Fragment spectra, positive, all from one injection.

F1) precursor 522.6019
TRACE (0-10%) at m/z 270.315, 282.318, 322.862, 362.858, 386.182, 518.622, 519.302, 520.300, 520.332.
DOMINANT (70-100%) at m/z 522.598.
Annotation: Best ion formula, uncertain: C36H76N+. A better scan would help confirm this. Retention 9.0 min.

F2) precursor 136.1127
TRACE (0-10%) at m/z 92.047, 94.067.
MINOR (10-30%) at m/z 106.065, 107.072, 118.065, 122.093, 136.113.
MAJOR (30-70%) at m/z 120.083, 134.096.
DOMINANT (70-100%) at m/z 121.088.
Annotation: Ion formula C9H14N+; adduct and structure open. A better scan would help confirm this. Retention 9.0 min.

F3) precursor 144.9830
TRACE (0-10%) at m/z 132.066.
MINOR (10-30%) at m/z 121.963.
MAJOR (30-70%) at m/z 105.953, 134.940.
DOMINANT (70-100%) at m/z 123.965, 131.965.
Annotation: Likely inorganic or metal-containing ion. Retention 9.2 min.

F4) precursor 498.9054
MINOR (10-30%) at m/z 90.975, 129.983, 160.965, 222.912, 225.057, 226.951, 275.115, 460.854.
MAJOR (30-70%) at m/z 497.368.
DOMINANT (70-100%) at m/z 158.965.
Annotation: Likely inorganic or metal-containing ion. Retention 9.2 min.

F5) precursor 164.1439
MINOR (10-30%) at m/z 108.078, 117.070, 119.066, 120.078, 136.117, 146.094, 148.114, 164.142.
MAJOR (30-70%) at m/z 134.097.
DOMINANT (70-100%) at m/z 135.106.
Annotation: Ion formula C11H18N+; adduct and structure open. A better scan would help confirm this. Some main peaks are unassigned, so the spectrum may be mixed. Retention 8.6 min.

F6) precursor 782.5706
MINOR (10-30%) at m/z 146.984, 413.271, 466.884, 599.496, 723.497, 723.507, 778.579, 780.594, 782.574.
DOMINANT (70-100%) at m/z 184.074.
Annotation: Mass differences fit C3H9N to 723.497. Fragments: 723.497 C39H73NaO8P+, 413.271 C26H37O4+, 146.984 C4H4O4P+. Best ion formula, uncertain: C42H82NNaO8P+. Class: Glycerophospholipids. Retention 9.0 min.

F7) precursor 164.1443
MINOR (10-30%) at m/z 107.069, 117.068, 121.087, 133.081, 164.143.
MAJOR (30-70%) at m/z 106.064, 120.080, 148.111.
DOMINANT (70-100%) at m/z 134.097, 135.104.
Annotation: Ion formula C11H18N+; adduct and structure open. A better scan would help confirm this. Retention 9.2 min.

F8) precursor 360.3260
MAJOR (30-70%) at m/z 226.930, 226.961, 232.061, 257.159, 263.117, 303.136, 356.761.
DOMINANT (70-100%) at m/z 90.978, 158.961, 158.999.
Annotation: Best ion formula, uncertain: C22H43NNaO+. Another ion of the same compound would help confirm this. Some main peaks are unassigned, so the spectrum may be mixed. Retention 9.2 min.

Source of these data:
Organism or sample type: Homo sapiens
MS platform: maXis
Study design: Mucus samples from cystic fibrosis patients (paired lung and sinus), non-CF sinusitis patients and healthy controls were profiled by LC-MS/MS. The design allows comparing sample site (lung vs sinus) within patients.
Preparation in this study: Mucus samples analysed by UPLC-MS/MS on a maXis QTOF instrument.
Run details: material: lung mucus (sputum)
Title: CF sinusitis samples
Tags: cystic fibrosis, sinusitis, sputum
Accession: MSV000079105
